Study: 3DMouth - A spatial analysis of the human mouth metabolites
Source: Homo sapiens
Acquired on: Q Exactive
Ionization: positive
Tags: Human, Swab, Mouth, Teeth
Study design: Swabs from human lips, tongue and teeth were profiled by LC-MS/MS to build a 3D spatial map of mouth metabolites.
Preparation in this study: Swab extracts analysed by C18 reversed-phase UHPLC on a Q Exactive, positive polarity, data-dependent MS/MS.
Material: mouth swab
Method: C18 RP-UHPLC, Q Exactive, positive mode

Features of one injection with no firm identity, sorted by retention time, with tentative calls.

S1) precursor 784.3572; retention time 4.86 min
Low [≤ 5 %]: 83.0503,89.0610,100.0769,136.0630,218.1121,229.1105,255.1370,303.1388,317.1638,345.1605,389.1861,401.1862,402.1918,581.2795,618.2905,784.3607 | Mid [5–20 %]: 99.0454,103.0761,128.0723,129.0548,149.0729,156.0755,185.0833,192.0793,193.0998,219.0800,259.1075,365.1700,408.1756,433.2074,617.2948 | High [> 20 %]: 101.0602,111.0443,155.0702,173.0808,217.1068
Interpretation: By mass alone: 128.0723 C6H10NO2+, 99.0454 C5H7O2+.

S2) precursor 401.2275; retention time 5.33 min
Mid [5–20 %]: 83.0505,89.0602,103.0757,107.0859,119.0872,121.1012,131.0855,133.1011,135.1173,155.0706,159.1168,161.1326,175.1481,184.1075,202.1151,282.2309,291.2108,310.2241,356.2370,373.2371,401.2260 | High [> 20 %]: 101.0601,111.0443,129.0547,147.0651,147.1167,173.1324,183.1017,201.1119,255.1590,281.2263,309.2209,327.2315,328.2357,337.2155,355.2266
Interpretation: By mass alone: 135.1173 C10H15+, 107.0859 C8H11+, 89.0602 C4H9O2+, 83.0505 C5H7O+. Ranked ion formulas (unconfirmed): C19H33N2O7+ 0.26.

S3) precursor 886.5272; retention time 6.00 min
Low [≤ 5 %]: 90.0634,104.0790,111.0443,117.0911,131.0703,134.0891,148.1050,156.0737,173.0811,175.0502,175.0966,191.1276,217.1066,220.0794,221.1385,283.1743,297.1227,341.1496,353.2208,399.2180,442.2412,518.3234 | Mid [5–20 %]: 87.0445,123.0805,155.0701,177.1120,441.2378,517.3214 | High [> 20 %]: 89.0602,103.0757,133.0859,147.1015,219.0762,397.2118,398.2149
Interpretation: Best ion formula, uncertain: C44H76N3O15+.
Peak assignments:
87.0445: C4H7O2+
89.0602: C4H9O2+
103.0757: C5H11O2+
123.0805: C8H11O+
147.1015: C7H15O3+
177.1120: C8H17O4+
219.0762: C11H11N2O3+
397.2118: C23H29N2O4+

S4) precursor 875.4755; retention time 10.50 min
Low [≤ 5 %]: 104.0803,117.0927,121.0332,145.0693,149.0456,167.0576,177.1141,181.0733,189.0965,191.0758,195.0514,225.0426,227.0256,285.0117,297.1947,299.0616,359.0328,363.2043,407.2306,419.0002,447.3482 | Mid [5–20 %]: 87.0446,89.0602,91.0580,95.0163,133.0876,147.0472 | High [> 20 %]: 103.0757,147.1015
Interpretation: By mass alone: 89.0602 C4H9O2+, 87.0446 C4H7O2+.
